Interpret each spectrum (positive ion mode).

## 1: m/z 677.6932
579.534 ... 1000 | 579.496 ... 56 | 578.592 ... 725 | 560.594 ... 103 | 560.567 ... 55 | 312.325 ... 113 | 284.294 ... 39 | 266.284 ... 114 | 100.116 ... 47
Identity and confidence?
Reads as inorganic or metal-containing ion. Estimated probability 0.80. Retention time: 486 s.

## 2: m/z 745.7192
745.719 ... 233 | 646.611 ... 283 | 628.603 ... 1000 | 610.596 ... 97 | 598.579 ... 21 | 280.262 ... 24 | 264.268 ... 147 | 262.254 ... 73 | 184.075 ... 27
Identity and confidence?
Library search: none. Ranked ion formulas (unconfirmed): C48H93N2O3+ 0.77. The first would be C48H92N2O3 as [M+H]+. If C48H93N2O3+: fragments: 646.611 C42H80NO3+, 628.603 C42H78NO2+, 264.268 C18H34N+, 262.254 C18H32N+. Retention time: 486 s.

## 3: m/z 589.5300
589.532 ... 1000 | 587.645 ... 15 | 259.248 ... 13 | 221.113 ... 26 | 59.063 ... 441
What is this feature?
Composition C37H69N2O3+; not identified further. This ion alone may not settle the call. Retention time: 487 s.

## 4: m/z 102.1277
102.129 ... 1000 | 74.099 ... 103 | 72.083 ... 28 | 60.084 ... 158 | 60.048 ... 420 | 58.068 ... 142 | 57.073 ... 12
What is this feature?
Best ion formula, uncertain: C6H16N+. Retention time: 490 s.

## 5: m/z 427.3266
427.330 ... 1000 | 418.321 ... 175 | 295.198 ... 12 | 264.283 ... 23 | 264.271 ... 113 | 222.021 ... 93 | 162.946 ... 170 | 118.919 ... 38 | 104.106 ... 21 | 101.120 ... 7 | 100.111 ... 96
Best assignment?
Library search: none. No confident formula. Low-mass fragments fit 104.106 C5H14NO+, 100.111 C6H14N+. Retention time: 493 s.

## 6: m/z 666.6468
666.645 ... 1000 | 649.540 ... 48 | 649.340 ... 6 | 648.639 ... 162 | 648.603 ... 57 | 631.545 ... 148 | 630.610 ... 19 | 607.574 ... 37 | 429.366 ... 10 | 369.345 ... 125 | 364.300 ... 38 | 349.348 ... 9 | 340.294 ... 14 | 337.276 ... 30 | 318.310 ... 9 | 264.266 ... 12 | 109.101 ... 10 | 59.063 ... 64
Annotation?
Reads as inorganic or metal-containing ion. This scan alone may not settle the call. Estimated probability 0.78. Retention time: 493 s.

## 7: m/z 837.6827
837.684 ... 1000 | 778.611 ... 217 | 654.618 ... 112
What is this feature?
Probably SM 42:1;O2, C47H95N2O6P, as [M+Na]+. Estimated probability 0.86. Retention time: 494 s.
Peaks: 837.684: C47H95N2NaO6P+ (precursor); 778.611: C44H86NNaO6P+

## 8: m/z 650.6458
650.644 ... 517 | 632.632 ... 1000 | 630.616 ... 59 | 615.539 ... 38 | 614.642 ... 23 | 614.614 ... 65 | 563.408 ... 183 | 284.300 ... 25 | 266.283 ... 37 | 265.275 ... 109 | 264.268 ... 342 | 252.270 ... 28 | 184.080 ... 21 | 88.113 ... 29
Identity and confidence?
Tentatively the lipid Cer 42:1;O2 (C42H83NO3, [M+H]+). Estimated probability 0.52. Retention time: 501 s.
Peaks: 650.644: C42H84NO3+ (precursor); 632.632: C42H82NO2+; 264.268: C18H34N+

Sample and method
Species: Homo sapiens
Treatment: rest
Clinical group: scleroderma with PAH
Method: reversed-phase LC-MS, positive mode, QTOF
Material: plasma
Data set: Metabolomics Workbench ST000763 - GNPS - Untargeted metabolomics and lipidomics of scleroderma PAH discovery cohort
